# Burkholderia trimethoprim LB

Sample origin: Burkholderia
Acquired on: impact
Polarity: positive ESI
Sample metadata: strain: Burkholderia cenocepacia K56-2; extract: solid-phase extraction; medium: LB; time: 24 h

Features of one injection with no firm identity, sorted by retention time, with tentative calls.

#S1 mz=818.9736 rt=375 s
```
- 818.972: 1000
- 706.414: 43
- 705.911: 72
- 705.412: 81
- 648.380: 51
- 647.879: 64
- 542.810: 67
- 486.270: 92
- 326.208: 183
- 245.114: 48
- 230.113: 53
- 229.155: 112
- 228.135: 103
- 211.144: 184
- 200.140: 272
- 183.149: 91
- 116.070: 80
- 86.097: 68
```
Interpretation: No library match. No confident formula. Small ions: 116.070 C5H10NO2+, 86.097 C5H12N+. Often a marker: 86.097 (leucine or isoleucine immonium); isomers are possible.

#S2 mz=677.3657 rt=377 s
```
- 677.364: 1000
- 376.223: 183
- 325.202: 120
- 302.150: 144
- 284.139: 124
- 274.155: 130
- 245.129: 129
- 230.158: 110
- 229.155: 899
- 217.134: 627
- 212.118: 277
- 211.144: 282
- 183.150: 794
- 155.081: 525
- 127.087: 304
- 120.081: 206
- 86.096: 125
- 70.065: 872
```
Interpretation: Ion C36H49N6O7+, likely [M+H]+ of C36H48N6O7; structure open.
Assigned peaks: 677.364 = precursor; 376.223 = C20H30N3O4+; 302.150 = C16H20N3O3+; 284.139 = C16H18N3O2+; 274.155 = C15H20N3O2+; 245.129 = C14H17N2O2+; 217.134 = C13H17N2O+; 212.118 = C13H14N3+; 211.144 = C11H19N2O2+; 155.081 = C7H11N2O2+; 127.087 = C6H11N2O+; 86.096 = C5H12N+; 70.065 = C4H8N+

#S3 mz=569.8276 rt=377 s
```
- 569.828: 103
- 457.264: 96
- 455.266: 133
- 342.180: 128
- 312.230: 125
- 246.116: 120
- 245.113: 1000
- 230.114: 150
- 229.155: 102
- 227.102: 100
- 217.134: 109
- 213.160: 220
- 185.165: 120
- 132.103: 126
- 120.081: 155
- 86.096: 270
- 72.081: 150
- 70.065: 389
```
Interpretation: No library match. No confident formula. Small ions: 132.103 C6H14NO2+, 86.096 C5H12N+, 72.081 C4H10N+, 70.065 C4H8N+. Often a marker: 86.096 (leucine or isoleucine immonium), 70.065 (proline immonium); isomers are possible.

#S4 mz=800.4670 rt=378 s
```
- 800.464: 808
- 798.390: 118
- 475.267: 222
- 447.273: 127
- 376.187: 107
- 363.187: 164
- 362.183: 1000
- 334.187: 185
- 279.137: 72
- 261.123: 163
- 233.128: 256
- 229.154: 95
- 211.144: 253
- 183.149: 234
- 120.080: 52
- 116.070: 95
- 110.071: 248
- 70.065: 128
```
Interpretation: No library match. No confident formula. Small ions: 116.070 C5H10NO2+, 110.071 C5H8N3+, 70.065 C4H8N+. Often a marker: 110.071 (histidine immonium); isomers are possible.

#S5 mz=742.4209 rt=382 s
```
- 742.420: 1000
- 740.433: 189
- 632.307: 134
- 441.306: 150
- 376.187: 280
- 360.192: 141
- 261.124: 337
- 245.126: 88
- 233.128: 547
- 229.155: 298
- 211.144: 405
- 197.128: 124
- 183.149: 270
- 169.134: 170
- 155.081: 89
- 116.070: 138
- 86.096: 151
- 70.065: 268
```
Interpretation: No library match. No confident formula. Small ions: 116.070 C5H10NO2+, 86.096 C5H12N+, 70.065 C4H8N+. Often a marker: 86.096 (leucine or isoleucine immonium), 70.065 (proline immonium); isomers are possible.

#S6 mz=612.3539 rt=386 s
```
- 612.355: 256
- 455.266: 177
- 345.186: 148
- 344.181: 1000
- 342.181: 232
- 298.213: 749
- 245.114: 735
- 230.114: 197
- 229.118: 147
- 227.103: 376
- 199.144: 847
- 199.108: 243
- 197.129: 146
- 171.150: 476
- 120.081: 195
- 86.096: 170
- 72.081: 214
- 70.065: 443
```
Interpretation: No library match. No confident formula. Small ions: 171.150 C9H19N2O+, 86.096 C5H12N+, 72.081 C4H10N+, 70.065 C4H8N+. Often a marker: 86.096 (leucine or isoleucine immonium), 70.065 (proline immonium); isomers are possible.

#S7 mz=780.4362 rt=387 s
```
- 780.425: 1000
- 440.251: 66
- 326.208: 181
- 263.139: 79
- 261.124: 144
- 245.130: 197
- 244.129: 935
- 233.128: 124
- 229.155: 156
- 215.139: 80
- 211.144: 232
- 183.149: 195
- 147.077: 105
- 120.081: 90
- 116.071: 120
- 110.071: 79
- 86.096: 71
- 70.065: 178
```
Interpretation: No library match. No confident formula. Small ions: 116.071 C5H10NO2+, 110.071 C5H8N3+, 86.096 C5H12N+, 70.065 C4H8N+. Often a marker: 70.065 (proline immonium); isomers are possible.

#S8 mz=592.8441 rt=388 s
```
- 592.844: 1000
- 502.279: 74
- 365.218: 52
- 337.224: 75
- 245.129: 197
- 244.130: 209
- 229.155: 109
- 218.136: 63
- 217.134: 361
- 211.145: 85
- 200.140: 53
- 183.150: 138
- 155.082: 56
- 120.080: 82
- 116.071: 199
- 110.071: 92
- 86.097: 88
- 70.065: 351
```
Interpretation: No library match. No confident formula. Small ions: 116.071 C5H10NO2+, 86.097 C5H12N+, 70.065 C4H8N+. Often a marker: 86.097 (leucine or isoleucine immonium), 70.065 (proline immonium); isomers are possible.
